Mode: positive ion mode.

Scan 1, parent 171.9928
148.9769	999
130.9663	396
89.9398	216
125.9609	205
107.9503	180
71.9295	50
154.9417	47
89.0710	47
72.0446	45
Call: Likely inorganic or metal-containing ion. RT 33 s.

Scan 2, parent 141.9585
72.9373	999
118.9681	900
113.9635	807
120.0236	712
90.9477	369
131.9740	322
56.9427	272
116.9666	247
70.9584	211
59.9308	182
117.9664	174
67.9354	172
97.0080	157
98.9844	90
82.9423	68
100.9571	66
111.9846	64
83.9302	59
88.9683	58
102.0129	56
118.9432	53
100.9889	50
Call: Likely inorganic or metal-containing ion. RT 33 s.

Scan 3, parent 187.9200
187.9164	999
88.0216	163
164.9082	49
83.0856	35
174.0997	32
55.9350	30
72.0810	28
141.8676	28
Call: Not annotated. RT 34 s.

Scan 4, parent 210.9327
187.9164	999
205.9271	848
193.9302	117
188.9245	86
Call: Likely inorganic or metal-containing ion. RT 35 s.

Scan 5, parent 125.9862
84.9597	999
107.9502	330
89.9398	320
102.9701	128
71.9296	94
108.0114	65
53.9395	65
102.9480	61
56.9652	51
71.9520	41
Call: Likely inorganic or metal-containing ion. RT 37 s.

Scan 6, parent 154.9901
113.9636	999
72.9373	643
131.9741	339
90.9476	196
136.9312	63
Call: Likely inorganic or metal-containing ion. RT 39 s.

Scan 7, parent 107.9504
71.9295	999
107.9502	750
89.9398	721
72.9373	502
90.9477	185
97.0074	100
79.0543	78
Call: Likely inorganic or metal-containing ion. RT 40 s.

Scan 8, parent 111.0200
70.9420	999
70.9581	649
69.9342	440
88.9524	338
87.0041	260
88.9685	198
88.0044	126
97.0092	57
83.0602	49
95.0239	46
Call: Likely inorganic or metal-containing ion. RT 41 s.

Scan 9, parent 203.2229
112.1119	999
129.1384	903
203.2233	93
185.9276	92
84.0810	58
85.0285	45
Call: Ion formula C10H27N4+; adduct and structure open. A better scan would help confirm this. Some main peaks are unassigned, so the spectrum may be mixed. RT 44 s.

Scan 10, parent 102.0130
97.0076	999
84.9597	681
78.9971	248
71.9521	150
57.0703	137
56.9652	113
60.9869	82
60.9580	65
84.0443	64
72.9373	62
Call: Likely inorganic or metal-containing ion. RT 45 s.

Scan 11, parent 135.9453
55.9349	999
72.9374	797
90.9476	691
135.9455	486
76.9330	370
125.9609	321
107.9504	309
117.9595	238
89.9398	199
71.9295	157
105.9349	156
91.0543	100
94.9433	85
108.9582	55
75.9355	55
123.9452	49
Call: Likely inorganic or metal-containing ion. RT 46 s.

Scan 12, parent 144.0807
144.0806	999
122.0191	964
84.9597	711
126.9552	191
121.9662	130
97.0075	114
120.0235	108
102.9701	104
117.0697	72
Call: Likely inorganic or metal-containing ion. A better scan would help confirm this. RT 48 s.

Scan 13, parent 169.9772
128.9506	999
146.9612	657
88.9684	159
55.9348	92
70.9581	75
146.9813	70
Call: Likely inorganic or metal-containing ion. RT 57 s.

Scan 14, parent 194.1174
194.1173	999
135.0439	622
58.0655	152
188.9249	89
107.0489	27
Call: [M]+ of C11H16NO2; best candidate, uncertain: (4-carboxyphenyl)methyl-trimethylazanium, C[N+](C)(C)Cc1ccc(C(=O)O)cc1. RT 58 s.
Candidates for C11H16NO2 [M]+, with the chance of each: (4-carboxyphenyl)methyl-trimethylazanium, C[N+](C)(C)Cc1ccc(C(=O)O)cc1: 0.57; (3-carboxyphenyl)methyl-trimethylazanium, C[N+](C)(C)Cc1cccc(C(=O)O)c1: 0.06; not listed: 0.37
Peak assignments: 58.0655 C3H8N+; 107.0489 C7H7O+ loss of C4H9NO; 135.0439 C8H7O2+ loss of C3H9N; 194.1173 C11H16NO2+ (precursor)

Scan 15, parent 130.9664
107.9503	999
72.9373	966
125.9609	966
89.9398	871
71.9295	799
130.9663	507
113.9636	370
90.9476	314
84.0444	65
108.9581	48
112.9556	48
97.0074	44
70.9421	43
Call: Likely inorganic or metal-containing ion. RT 63 s.

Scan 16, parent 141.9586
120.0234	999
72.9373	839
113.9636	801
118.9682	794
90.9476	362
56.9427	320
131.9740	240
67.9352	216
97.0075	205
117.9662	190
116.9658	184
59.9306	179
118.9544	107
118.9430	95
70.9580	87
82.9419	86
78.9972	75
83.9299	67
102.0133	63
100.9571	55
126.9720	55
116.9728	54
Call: Likely inorganic or metal-containing ion. RT 63 s.

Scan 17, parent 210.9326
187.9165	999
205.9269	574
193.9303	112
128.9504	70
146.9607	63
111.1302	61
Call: Likely inorganic or metal-containing ion. RT 65 s.

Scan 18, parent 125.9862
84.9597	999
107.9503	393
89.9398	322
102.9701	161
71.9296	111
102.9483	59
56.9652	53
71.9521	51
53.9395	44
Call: Likely inorganic or metal-containing ion. RT 67 s.

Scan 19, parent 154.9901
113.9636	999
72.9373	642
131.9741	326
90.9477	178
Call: Likely inorganic or metal-containing ion. RT 70 s.

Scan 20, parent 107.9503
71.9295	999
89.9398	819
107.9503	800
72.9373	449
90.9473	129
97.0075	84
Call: Likely inorganic or metal-containing ion. RT 71 s.

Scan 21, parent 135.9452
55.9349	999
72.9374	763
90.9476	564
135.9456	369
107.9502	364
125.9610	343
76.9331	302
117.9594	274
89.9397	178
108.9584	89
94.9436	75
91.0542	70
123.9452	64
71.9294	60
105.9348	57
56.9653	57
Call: Likely inorganic or metal-containing ion. RT 76 s.

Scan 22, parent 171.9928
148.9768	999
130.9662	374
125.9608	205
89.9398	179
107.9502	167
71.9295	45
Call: Likely inorganic or metal-containing ion. RT 87 s.

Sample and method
Species: Mus musculus
Acquired on: Q Exactive
Preparation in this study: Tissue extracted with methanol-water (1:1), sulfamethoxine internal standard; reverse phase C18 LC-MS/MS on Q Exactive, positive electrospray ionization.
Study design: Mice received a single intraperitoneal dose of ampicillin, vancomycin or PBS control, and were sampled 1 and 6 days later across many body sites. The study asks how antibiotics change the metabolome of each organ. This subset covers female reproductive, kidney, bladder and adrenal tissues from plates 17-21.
Sex: female
Method: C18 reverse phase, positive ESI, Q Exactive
Material: vagina
Extract: methanol-water (1:1)
Dataset: ABX 3D Mouse Plates 17-21
Accession: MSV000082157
